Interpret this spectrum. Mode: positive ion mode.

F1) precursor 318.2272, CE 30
[237.9458, 39]
[157.0862, 52] [C8H13O3+ loss of C8H19NO2]
[116.9492, 39]
[115.0747, 59] [C6H11O2+]
[113.0599, 80] [C6H9O2+]
[99.0439, 100] [C5H7O2+]
What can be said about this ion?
Ion formula probably C16H32NO5+. The spectrum may be mixed. Elutes at 1602 s.

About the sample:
Mass spectrometer: Thermo Orbitrap ID-X Tribrid
Method: positive mode lipidomics, C18
Run type: pooled QC
Sample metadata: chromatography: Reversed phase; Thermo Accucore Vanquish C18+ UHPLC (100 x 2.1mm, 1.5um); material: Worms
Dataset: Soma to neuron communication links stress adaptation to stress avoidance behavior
